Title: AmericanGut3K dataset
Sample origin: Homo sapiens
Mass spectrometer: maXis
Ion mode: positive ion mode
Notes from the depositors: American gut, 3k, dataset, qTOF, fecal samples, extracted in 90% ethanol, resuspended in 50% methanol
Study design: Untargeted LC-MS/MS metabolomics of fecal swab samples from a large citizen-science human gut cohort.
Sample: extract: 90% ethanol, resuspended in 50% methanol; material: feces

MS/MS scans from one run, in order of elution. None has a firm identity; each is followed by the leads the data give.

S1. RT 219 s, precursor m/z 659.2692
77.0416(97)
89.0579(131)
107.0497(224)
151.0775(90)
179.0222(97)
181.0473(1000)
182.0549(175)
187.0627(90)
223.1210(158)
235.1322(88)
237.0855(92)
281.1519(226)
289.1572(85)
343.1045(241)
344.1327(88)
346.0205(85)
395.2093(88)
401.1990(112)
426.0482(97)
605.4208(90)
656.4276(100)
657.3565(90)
Tentative composition C34H43O13+. This scan alone may not settle the call. Much of the strong signal is not assigned to this ion.

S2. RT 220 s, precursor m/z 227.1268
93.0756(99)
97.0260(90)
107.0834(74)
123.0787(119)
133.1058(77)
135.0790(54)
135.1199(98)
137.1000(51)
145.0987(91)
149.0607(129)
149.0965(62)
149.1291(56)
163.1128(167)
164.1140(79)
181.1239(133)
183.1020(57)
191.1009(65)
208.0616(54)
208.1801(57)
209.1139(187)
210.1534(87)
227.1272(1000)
Tentative composition C12H19O4+.

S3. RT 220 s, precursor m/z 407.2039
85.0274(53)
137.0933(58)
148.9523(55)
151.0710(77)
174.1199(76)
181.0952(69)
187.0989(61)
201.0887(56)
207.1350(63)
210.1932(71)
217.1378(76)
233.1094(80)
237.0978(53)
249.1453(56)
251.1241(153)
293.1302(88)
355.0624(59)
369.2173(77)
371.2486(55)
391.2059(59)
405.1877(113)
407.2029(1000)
Tentative composition C20H32NaO7+. This spectrum alone may not be enough to confirm it.

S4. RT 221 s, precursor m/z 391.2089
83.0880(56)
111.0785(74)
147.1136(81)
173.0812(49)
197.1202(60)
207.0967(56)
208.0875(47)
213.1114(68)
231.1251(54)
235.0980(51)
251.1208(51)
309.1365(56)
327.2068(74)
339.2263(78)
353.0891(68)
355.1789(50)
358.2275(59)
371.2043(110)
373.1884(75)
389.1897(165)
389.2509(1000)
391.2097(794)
Tentative composition C20H32NaO6+.

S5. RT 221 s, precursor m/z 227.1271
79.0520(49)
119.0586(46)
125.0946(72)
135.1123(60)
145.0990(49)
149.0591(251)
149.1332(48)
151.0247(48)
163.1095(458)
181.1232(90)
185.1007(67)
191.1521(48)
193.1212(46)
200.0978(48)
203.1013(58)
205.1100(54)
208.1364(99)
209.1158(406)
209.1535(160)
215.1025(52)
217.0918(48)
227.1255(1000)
Mass differences fit H2O to 209.1158. By mass alone: 149.1332 C11H17+, 135.1123 C5H15N2O2+. No confident formula. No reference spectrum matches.

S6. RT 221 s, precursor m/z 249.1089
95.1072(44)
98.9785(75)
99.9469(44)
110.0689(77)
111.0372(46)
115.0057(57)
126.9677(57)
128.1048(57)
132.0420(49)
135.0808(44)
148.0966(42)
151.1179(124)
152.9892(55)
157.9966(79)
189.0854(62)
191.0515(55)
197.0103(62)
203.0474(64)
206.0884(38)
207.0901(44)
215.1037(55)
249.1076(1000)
Tentative composition C12H18NaO4+. Another ion of the same compound would help confirm this.

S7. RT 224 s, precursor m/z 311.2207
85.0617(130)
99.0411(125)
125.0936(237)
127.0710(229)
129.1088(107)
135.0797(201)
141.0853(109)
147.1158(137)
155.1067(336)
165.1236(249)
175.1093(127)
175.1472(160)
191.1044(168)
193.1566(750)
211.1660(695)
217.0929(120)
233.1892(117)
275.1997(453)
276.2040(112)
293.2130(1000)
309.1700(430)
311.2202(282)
Ion C18H31O4+, likely [M+H]+ of C18H30O4; structure open. Much of the strong signal is not assigned to this ion.

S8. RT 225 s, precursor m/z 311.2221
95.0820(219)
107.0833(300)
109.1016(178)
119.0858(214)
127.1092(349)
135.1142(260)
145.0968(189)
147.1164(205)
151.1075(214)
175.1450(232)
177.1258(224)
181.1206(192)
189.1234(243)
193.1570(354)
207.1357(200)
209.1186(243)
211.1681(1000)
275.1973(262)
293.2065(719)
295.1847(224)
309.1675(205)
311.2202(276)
Tentative composition C18H31O4+. This scan alone may not settle the call. Much of the strong signal is not assigned to this ion.

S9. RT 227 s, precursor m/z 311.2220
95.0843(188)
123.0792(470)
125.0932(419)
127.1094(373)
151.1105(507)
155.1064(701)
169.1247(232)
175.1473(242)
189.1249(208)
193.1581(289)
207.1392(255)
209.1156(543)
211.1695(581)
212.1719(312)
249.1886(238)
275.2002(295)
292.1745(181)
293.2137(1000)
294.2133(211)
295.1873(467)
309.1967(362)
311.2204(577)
Ion C18H31O4+, likely [M+H]+ of C18H30O4; structure open.

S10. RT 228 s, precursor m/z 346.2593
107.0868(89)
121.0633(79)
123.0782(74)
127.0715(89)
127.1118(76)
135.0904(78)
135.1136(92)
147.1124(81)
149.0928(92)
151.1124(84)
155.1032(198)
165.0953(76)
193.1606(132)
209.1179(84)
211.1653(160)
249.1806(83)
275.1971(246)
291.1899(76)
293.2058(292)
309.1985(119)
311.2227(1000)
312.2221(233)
Tentative composition C18H36NO5+. Much of the strong signal is not assigned to this ion.

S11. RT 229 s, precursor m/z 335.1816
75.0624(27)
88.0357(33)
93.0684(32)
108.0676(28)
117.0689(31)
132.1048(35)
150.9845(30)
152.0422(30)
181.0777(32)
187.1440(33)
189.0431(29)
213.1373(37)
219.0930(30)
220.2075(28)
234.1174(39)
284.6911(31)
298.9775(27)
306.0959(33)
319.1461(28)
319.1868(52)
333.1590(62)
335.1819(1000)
Tentative composition C17H28NaO5+. Another ion of the same compound would help confirm this.

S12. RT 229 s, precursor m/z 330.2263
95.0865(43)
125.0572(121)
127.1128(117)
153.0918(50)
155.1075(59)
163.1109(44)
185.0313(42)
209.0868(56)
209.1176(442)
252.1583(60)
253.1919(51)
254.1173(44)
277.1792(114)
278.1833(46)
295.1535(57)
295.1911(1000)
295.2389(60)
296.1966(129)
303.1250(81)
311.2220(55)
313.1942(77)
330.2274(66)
Tentative composition C17H32NO5+. Estimated probability 0.74.
Annotated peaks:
- 330.2274 = C17H32NO5+ precursor
- 295.1911 = C17H27O4+ (loss of H2O + NH3)
- 277.1792 = C17H25O3+ (loss of 2 H2O + NH3)
- 252.1583 = C14H22NO3+ (loss of C3H10O2)
- 163.1109 = C11H15O+

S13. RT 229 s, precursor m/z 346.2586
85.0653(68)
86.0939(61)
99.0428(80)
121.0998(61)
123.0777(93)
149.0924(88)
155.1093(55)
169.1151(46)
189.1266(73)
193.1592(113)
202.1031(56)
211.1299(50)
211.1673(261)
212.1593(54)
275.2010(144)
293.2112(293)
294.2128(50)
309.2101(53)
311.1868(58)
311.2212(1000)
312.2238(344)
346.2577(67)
Tentative composition C18H36NO5+. This scan alone may not settle the call. Estimated probability 0.72.
Annotated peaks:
- 346.2577 = C18H36NO5+ precursor
- 311.2212 = C18H31O4+ (loss of H2O + NH3)
- 293.2112 = C18H29O3+ (loss of 2 H2O + NH3)
- 275.2010 = C18H27O2+ (loss of H9NO3)
- 189.1266 = C13H17O+
- 99.0428 = C5H7O2+
- 85.0653 = C5H9O+

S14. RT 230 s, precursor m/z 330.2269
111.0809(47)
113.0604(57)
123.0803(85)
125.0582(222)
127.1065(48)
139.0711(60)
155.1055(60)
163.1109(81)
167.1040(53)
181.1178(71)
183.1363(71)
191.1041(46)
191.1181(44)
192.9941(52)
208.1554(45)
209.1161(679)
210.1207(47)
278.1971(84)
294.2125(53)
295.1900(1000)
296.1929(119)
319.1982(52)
Tentative composition C17H32NO5+.

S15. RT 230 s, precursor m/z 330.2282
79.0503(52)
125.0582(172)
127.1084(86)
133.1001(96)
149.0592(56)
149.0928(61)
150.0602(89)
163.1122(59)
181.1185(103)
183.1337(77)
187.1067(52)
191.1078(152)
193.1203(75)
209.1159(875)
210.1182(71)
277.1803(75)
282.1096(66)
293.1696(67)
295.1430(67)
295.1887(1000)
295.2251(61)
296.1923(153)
The ion is C17H32NO5+. This scan alone may not settle the call. Much of the strong signal is not assigned to this ion.

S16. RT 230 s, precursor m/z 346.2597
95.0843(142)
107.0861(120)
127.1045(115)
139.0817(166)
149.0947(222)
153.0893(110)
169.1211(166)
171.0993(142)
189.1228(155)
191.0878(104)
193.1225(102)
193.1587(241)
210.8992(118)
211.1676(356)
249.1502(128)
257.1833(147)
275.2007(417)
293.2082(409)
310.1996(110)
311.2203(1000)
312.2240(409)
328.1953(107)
Tentative composition C18H36NO5+. Much of the strong signal is not assigned to this ion.

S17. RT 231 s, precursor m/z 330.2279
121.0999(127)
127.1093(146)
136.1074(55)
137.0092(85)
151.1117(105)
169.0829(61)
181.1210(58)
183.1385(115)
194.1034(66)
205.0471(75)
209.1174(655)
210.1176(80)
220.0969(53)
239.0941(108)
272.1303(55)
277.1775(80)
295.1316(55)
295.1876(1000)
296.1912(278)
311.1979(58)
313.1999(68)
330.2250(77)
The ion is C17H32NO5+.

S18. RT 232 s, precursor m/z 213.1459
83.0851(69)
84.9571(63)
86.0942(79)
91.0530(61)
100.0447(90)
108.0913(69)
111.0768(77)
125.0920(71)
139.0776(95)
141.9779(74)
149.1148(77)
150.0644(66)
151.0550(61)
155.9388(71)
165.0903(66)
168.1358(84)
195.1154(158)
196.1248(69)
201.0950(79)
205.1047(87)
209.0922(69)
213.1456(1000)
Tentative composition C10H22NaO3+. Another ion of the same compound would help confirm this.

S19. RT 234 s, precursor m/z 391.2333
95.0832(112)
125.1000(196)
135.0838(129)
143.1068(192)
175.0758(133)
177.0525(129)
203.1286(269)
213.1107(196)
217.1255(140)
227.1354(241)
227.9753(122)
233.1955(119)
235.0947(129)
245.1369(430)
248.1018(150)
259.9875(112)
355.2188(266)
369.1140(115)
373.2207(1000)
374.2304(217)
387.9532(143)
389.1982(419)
Mass differences fit H2O to 373.2207. By mass alone: 143.1068 C8H15O2+. No confident formula. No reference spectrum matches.

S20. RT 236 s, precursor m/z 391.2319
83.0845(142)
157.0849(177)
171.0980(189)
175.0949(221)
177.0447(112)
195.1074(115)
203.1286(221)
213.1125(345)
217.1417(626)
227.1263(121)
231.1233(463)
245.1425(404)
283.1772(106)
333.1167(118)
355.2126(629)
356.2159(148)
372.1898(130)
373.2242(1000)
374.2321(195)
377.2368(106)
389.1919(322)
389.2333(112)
By mass alone: 83.0845 C6H11+. Candidate ion formulas, none certain: C20H31N4O4+ (70% of fragment height). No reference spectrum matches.

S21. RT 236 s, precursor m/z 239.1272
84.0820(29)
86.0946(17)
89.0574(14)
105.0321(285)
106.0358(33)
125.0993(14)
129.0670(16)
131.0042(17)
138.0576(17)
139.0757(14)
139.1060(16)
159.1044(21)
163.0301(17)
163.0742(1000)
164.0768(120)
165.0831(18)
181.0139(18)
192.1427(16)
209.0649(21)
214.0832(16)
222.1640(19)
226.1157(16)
Ion C13H19O4+, likely [M+H]+ of C13H18O4; structure open. This scan alone may not settle the call. Estimated probability 0.93.
Annotated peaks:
- 163.0742 = C10H11O2+ (loss of C3H8O2)
Possible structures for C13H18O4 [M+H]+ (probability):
- 1-(2-hydroxypropoxy)propan-2-yl benzoate, CC(O)COCC(C)OC(=O)c1ccccc1, p=0.17
- 1-(1-hydroxypropan-2-yloxy)propan-2-yl benzoate, CC(CO)OCC(C)OC(=O)c1ccccc1, p=0.08
- 2-(2-hydroxypropoxy)propyl benzoate, CC(O)COC(C)COC(=O)c1ccccc1, p=0.08
- 3-(3-hydroxypropoxy)propyl benzoate, O=C(OCCCOCCCO)c1ccccc1, p=0.05
- 2-(1-hydroxypropan-2-yloxy)propyl benzoate, CC(CO)OC(C)COC(=O)c1ccccc1, p=0.04
- not listed, p=0.58

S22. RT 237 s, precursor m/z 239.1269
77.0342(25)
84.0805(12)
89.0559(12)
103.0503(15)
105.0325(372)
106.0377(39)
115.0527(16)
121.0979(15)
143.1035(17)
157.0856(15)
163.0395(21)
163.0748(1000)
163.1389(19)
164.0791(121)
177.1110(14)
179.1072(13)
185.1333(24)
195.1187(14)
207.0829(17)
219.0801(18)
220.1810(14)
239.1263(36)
Ion C13H19O4+, likely [M+H]+ of C13H18O4; structure open. This scan alone may not settle the call. Estimated probability 0.93.
Annotated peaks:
- 239.1263 = C13H19O4+ precursor
- 163.0748 = C10H11O2+ (loss of C3H8O2)
- 105.0325 = C7H5O+
Possible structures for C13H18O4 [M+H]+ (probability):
- 1-(2-hydroxypropoxy)propan-2-yl benzoate, CC(O)COCC(C)OC(=O)c1ccccc1, p=0.17
- 1-(1-hydroxypropan-2-yloxy)propan-2-yl benzoate, CC(CO)OCC(C)OC(=O)c1ccccc1, p=0.08
- 2-(2-hydroxypropoxy)propyl benzoate, CC(O)COC(C)COC(=O)c1ccccc1, p=0.08
- 3-(3-hydroxypropoxy)propyl benzoate, O=C(OCCCOCCCO)c1ccccc1, p=0.05
- 2-(1-hydroxypropan-2-yloxy)propyl benzoate, CC(CO)OC(C)COC(=O)c1ccccc1, p=0.04
- not listed, p=0.58
